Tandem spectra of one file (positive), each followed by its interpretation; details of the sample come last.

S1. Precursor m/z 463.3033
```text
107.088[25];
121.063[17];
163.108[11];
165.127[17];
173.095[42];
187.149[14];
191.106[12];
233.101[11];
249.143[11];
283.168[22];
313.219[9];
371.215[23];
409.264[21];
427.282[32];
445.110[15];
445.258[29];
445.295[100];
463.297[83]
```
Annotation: Ion formula probably C27H43O6+. Observed at 3.8 min.

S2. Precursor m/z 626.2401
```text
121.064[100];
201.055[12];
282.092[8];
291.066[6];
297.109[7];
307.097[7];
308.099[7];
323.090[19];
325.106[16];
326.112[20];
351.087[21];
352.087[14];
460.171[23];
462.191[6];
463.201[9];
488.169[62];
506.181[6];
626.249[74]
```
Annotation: Tentative formulas, best first: C24H40N3O16+ 0.17. Observed at 4.3 min.

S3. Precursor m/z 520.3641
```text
119.085[22] = C9H11+;
161.131[23];
175.147[19] = C13H19+;
191.143[57] = C13H19O+;
199.148[25] = C15H19+;
201.156[20];
391.294[48];
393.308[25];
403.303[58] = C22H43O6+ (C8H7N lost);
409.310[24] = C28H41O2+ (C2H9NO4 lost);
421.308[70] = C29H41O2+ (CH9NO4 lost);
437.313[30] = C25H43NO5+•;
439.324[100];
449.305[40] = C30H41O3+ (H9NO3 lost);
455.312[54];
467.339[23] = C27H47O6+ (C3H3N lost);
485.324[48] = C30H45O5+ (H2O + NH3 lost);
503.342[34]
```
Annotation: Ion formula probably C30H50NO6+. Estimated probability 0.86. Observed at 4.4 min.

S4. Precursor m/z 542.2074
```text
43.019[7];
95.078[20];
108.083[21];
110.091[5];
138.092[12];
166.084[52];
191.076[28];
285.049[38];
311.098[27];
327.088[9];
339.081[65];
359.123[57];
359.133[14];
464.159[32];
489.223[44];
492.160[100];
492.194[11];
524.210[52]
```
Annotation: Tentative formulas, best first: C29H31F3N3O2S+ 0.51. If right, neutral C29H30F3N3O2S, [M+H]+. Under C29H31F3N3O2S+: main product ions: 166.084 C7H11F3N+, 108.083 C4H11FNO+. Mass differences fit C6H6 to 464.159. Observed at 3.0 min.

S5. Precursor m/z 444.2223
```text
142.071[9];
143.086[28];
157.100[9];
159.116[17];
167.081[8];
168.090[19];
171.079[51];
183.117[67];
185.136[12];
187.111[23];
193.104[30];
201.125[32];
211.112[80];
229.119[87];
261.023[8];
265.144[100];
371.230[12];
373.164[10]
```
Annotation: Fragments with one fitting formula: 143.086 C11H11+. Observed at 2.4 min.

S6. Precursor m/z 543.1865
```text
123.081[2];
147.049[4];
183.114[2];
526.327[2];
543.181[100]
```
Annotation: Ion formula probably C26H32NaO11+. Another ion of the same compound would help confirm this. Observed at 3.7 min.

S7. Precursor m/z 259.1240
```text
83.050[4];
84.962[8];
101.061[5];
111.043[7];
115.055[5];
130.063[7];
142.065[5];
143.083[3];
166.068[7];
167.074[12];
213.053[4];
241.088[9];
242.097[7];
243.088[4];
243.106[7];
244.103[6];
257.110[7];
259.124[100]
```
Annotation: Possibly a dimer of the ion at 130.063. Mass differences fit NH3 to 242.097. Fragments with one fitting formula: 115.055 C9H7+. Observed at 4.0 min.

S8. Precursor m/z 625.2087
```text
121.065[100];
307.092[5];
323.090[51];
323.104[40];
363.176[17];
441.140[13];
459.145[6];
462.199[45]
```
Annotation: Tentative formulas, best first: C24H37N2O17+ 0.22; C27H38NaO15+ 0.13. Observed at 4.1 min.

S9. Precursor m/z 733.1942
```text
85.029[5] = C4H5O2+;
261.024[13] = C9H9O9+;
261.034[4];
365.108[100];
381.064[59]
```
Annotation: Ion formula probably C32H38NaO18+. Estimated probability 0.59. Observed at 0.7 min.

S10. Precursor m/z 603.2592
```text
125.095[4];
209.079[6] = C9H14NaO4+;
313.125[100] = C13H22NaO7+;
481.173[5];
585.230[6];
585.295[6]
```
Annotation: C26H44NaO14+; most likely C13H22O7 as [2M+Na]+. No structure assigned. Another ion of the same compound would help confirm this. Estimated probability 0.84. Observed at 3.7 min.

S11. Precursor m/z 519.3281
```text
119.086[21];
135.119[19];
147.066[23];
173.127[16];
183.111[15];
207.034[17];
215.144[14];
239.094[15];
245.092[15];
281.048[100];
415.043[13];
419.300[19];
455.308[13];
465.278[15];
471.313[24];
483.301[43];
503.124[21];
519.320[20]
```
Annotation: Fragments with one fitting formula: 119.086 C9H11+. Observed at 4.3 min.

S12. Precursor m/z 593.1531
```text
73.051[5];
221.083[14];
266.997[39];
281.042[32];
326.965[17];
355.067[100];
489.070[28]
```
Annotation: Reads as siloxane background ion. Estimated probability 0.95. Observed at 1.3 min.

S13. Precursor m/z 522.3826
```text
133.102[25] = C10H13+;
173.133[27] = C13H17+;
177.166[21];
189.165[56] = C14H21+;
199.150[21];
207.173[56] = C14H23O+;
291.122[25];
423.326[28] = C29H43O2+ (CH9NO4 lost);
433.314[43];
441.340[83] = C29H45O3+ (CH7NO3 lost);
451.307[52] = C26H43O6+ (C4H9N lost);
451.327[62] = C26H45NO5+•;
469.264[26];
469.312[30];
469.340[43] = C26H47NO6+•;
487.276[20];
487.336[100];
505.290[35]
```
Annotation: Ion formula probably C30H52NO6+. This scan alone may not settle the call. Estimated probability 0.80. Observed at 4.1 min.

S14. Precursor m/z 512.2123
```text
85.029[6] = C4H5O2+;
127.039[8] = C6H7O3+;
127.081[6];
142.082[6];
155.084[7];
157.099[5];
168.092[15];
183.117[100] = C14H15+;
187.075[5] = C12H11O2+;
193.103[9] = C15H13+;
201.125[10];
209.115[6];
211.110[12];
229.121[48] = C15H17O2+;
247.138[9];
441.145[5];
449.205[5];
459.247[8]
```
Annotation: C24H34NO11+; most likely C24H30O11 as [M+NH4]+. No structure assigned. Estimated probability 0.81. Observed at 4.0 min.

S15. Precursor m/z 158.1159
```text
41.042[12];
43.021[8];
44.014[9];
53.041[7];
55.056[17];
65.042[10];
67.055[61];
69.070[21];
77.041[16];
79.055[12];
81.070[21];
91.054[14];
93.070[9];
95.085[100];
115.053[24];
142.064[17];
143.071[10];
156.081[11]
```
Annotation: Fragments with one fitting formula: 81.070 C6H9+, 69.070 C5H9+. Observed at 2.3 min.

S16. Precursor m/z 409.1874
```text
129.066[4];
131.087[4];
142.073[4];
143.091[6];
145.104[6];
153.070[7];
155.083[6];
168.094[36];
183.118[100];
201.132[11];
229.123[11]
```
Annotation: Ion formula probably C21H29O8+. Another ion of the same compound would help confirm this. Observed at 3.9 min.

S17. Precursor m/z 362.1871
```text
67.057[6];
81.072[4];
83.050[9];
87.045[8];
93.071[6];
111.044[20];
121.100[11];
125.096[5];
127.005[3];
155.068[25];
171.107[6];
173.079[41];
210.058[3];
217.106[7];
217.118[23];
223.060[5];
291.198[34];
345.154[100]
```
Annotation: Fragments with one fitting formula: 93.071 C7H9+, 87.045 C4H7O2+, 83.050 C5H7O+. Observed at 4.0 min.

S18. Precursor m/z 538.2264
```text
147.066[34] = C6H11O4+;
149.063[25];
177.057[19] = C13H7N+•;
181.084[20];
191.067[21];
209.083[100] = C14H11NO+•;
251.092[96] = C13H15O5+;
281.054[44] = C12H11NO7+•;
282.056[23];
283.048[94] = C15H9NO5+•;
326.974[13];
351.126[11] = C14H23O10+ (C12H13NO lost);
383.146[13];
383.164[17];
417.031[58];
485.212[12];
505.107[29];
521.146[35]
```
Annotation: The ion is C26H36NO11+. This scan alone may not settle the call. Estimated probability 0.96. Observed at 4.3 min.

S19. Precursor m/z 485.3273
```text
93.067[7];
109.101[7] = C8H13+;
119.089[4];
145.108[30];
161.094[9];
173.134[9] = C13H17+;
191.141[5];
205.159[20] = C14H21O+;
207.069[20];
217.132[16];
253.187[11];
341.057[13];
341.177[13] = C21H25O4+ (C9H20O lost);
351.085[20];
439.320[100] = C29H43O3+ (CH2O2 lost);
455.305[15];
485.321[47] = precursor
```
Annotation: Ion formula probably C30H45O5+. Estimated probability 0.81. Observed at 4.4 min.

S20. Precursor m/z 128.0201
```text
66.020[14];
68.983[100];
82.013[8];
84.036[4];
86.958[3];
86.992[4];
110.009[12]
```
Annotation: Reads as magnesium adduct ion (MgC3H6NO3+). Estimated probability 0.56. Observed at 0.6 min.

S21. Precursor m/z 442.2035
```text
115.057[6];
119.080[6];
153.070[9] = C12H9+;
155.082[12];
157.102[7] = C12H13+;
165.068[8];
165.079[5];
166.077[30] = C13H10+•;
171.114[8];
181.100[100];
183.114[10];
197.099[7];
199.109[15] = C12H16NaO+;
227.106[55] = C15H15O2+;
245.115[21] = C13H18NaO3+ (C6H15NO6 lost);
263.126[27] = C13H20NaO4+ (C6H13NO5 lost);
425.185[6];
442.200[7] = precursor
```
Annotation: Ion formula probably C19H33NNaO9+. Another ion of the same compound would help confirm this. Estimated probability 0.55. Observed at 2.6 min.

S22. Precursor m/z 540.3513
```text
165.129[10];
301.171[5];
301.185[5];
303.196[23] = C19H27O3+;
339.200[7] = C15H31O8+;
347.218[17];
371.209[6];
409.270[8];
427.282[40] = C27H39O4+ (C2H11NO4 lost);
445.294[71] = C27H41O5+ (C2H9NO3 lost);
463.308[100] = C27H43O6+ (C2H7NO2 lost);
463.361[4];
469.338[9];
523.329[30] = C29H47O8+ (NH3 lost)
```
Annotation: [M+NH4]+ of C29H46O8; best candidate, uncertain: Viticosterone E, CC(=O)OC(C)(C)CCC(O)C(C)(O)C1CCC2(O)C3=CC(=O)C4CC(O)C(O)CC4(C)C3CCC12C. Class: Steroids and steroid derivatives. Estimated probability 0.66. Observed at 3.8 min.
Candidates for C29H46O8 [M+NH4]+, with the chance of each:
  0.66 Viticosterone E, CC(=O)OC(C)(C)CCC(O)C(C)(O)C1CCC2(O)C3=CC(=O)C4CC(O)C(O)CC4(C)C3CCC12C
  0.34 other

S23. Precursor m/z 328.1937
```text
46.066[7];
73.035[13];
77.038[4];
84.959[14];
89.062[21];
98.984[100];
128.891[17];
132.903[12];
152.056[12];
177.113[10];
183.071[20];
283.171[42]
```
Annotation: Mass differences fit CH3NO to 283.171. Fragments with one fitting formula: 46.066 C2H8N+. Observed at 1.0 min.

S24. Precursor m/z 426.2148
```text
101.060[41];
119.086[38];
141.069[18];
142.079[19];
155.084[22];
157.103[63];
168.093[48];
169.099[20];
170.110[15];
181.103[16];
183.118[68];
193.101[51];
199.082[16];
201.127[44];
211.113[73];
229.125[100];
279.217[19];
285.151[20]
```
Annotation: Fragments with one fitting formula: 119.086 C9H11+. Observed at 3.4 min.

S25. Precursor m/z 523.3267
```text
125.096[6] = C8H13O+;
165.127[13] = C11H17O+;
173.131[5];
187.112[5] = C13H15O+;
191.110[6];
265.158[9] = C19H21O+;
283.173[5];
285.189[11];
295.213[5] = C14H31O6+;
301.179[9] = C19H25O3+;
303.212[5];
313.200[8] = C17H29O5+;
347.227[5];
371.218[13];
409.277[15] = C20H41O8+ (C9H6 lost);
427.284[38] = C27H39O4+ (C2H8O4 lost);
445.296[100] = C27H41O5+ (C2H6O3 lost);
463.304[92] = C27H43O6+ (C2H4O2 lost)
```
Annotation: C29H47O8+; most likely C29H46O8 as [M+H]+. No structure assigned. Class: Steroids and steroid derivatives. Estimated probability 0.84. Observed at 3.8 min.
Candidates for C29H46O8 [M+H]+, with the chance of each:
  0.21 Viticosterone E, CC(=O)OC(C)(C)CCC(O)C(C)(O)C1CCC2(O)C3=CC(=O)C4CC(O)C(O)CC4(C)C3CCC12C
  0.79 other

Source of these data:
Source given for the study: unidentified soil organisms
Instrument: TripleTOF 5600
Sample: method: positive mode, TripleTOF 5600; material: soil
Title: Nitrogen deposition soil samples
